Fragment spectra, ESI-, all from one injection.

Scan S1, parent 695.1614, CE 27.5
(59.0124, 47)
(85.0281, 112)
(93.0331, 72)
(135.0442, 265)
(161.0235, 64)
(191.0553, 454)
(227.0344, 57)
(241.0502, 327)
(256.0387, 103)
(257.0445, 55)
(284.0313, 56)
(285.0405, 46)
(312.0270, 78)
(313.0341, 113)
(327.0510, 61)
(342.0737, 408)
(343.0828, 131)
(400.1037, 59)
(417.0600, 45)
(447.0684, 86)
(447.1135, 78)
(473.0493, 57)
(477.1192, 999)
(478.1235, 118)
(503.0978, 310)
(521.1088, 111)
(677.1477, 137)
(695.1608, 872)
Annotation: Fragments: 503.0978 C27H19O10-, 477.1192 C26H21O9-, 241.0502 C14H9O4-, 191.0553 C7H11O6-. Ion C34H31O16-, likely [M-H]- of C34H32O16; structure open.

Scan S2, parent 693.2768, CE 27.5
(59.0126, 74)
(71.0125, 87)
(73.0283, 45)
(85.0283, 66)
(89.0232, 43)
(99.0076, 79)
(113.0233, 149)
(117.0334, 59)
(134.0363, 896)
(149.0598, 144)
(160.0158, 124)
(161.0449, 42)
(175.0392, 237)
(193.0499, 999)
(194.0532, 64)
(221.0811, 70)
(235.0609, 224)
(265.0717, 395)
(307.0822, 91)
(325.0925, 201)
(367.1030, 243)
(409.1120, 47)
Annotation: Tentative formulas, best first: C35H41N4O11- (score 0.09, explains 93%).

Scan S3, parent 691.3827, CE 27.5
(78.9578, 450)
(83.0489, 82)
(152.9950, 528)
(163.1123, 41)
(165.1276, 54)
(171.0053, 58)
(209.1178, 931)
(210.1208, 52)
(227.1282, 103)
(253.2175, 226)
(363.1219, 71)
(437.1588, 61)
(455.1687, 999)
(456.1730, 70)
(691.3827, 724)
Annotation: Main product ions: 455.1687 C18H32O11P-, 209.1178 C12H17O3-. Ion formula probably C34H60O12P-.

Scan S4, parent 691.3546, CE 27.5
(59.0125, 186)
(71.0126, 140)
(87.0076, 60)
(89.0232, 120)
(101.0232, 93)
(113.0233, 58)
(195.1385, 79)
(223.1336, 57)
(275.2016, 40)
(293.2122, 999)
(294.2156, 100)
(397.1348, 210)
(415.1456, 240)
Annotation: Fragment formulas: 415.1456 C15H27O13-, 397.1348 C15H25O12-, 293.2122 C18H29O3-. Ion formula probably C33H55O15-.

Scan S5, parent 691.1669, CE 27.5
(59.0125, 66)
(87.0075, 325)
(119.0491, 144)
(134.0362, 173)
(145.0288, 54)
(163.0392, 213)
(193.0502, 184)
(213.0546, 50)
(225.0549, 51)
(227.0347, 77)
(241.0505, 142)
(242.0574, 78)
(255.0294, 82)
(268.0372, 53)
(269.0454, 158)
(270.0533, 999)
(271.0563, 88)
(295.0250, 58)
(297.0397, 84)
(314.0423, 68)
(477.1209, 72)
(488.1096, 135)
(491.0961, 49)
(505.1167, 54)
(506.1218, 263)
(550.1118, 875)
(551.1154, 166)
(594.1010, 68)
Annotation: Main product ions: 193.0502 C10H9O4-, 163.0392 C9H7O3-. Ion formula probably C35H31O15-.

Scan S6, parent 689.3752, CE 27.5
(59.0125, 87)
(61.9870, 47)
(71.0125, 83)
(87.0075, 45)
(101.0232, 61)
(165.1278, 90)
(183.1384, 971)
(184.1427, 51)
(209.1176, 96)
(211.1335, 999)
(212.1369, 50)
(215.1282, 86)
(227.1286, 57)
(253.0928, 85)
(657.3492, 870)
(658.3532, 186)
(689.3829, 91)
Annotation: Precursor loses CH4O to 657.3492. Peaks explained: 211.1335 C12H19O3-, 183.1384 C11H19O2-. Ion C34H57O14-, likely [M-H]- of C34H58O14; structure open.

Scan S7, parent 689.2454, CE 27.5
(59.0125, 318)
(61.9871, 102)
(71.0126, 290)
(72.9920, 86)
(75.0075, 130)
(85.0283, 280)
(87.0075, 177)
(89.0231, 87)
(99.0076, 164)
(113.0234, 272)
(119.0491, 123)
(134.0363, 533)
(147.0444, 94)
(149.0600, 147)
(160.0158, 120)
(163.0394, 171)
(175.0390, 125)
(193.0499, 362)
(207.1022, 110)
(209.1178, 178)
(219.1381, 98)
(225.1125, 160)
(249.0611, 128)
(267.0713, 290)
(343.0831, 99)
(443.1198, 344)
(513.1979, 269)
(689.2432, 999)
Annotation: Assigned ions: 443.1198 C20H19N4O8-, 193.0499 C10H9O4-, 134.0363 C6H4N3O-. Ion formula probably C35H37N4O11-.

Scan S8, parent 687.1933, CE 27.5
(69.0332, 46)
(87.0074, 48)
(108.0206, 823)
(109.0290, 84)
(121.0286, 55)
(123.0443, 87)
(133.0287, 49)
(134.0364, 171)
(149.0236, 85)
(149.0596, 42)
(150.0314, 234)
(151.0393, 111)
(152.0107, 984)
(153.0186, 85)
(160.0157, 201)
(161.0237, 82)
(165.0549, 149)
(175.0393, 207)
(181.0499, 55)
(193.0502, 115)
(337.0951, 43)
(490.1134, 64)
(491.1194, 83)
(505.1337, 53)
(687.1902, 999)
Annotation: Assigned ions: 193.0502 C10H9O4-, 175.0393 C10H7O3-, 165.0549 C9H9O3-. Ion C33H35O16-, likely [M-H]- of C33H36O16; structure open.

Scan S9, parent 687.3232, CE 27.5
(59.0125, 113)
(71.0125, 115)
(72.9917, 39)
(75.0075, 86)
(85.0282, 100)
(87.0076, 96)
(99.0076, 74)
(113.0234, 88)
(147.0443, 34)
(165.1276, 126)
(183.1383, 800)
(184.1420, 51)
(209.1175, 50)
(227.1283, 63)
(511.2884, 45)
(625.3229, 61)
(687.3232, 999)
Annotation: Tentative formulas, best first: C34H47N4O11- (score 0.17, explains 92%).

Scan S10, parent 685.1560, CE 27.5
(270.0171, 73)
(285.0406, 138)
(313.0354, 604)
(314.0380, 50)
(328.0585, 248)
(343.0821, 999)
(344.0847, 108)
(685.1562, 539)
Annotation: Main product ions: 343.0821 C18H15O7-, 313.0354 C16H9O7-. Ion C36H29O14-, likely [M-H]- of C36H30O14; structure open.

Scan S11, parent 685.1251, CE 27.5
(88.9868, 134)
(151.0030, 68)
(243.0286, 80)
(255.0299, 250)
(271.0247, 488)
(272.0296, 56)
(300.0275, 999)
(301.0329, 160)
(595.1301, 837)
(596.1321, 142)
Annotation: Ion C28H29O20-, likely [M+HCOO]- of C27H28O18; structure open.

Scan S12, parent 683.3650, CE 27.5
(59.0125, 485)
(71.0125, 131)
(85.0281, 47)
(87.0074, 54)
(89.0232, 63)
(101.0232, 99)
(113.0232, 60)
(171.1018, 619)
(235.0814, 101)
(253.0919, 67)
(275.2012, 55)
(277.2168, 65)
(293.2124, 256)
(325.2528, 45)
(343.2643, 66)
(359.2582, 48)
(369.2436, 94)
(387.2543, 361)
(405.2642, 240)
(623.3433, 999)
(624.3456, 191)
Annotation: Precursor loses C2H4O2 to 623.3433. Tentative formulas, best first: C36H51N4O9- (score 0.10, explains 95%).

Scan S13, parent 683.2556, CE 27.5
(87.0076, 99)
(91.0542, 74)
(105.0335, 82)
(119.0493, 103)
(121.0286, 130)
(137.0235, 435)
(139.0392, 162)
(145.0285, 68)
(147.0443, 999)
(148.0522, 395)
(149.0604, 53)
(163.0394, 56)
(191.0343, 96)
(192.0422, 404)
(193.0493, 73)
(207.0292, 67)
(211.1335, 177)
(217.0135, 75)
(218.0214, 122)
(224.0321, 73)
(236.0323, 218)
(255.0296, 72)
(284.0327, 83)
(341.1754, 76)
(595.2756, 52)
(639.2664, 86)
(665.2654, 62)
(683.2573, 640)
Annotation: Fragments: 147.0443 C9H7O2-, 137.0235 C7H5O3-. Ion formula probably C32H43O16-.

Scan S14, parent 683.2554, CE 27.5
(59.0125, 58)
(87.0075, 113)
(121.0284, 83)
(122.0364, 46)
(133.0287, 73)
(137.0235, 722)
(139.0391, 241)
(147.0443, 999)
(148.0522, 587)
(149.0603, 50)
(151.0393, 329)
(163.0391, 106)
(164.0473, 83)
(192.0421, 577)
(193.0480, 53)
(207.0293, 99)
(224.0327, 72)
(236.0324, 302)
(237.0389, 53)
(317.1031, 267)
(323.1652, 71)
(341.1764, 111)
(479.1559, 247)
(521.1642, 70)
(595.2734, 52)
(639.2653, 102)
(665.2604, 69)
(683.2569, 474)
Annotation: Precursor loses CO2 to 639.2653. Fragment formulas: 317.1031 C17H17O6-, 151.0393 C8H7O3-, 147.0443 C9H7O2-, 137.0235 C7H5O3-. Ion formula probably C32H43O16-.

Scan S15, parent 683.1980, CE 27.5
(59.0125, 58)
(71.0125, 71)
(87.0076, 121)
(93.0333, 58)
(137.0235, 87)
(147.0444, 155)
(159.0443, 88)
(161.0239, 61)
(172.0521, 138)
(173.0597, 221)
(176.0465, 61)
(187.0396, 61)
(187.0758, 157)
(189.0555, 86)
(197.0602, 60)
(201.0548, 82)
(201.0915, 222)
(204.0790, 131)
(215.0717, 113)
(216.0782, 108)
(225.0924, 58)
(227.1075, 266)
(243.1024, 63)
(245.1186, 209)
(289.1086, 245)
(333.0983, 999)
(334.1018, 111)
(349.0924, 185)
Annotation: Peaks explained: 333.0983 C17H17O7-, 289.1086 C16H17O5-, 227.1075 C15H15O2-. Ion formula probably C34H35O15-.
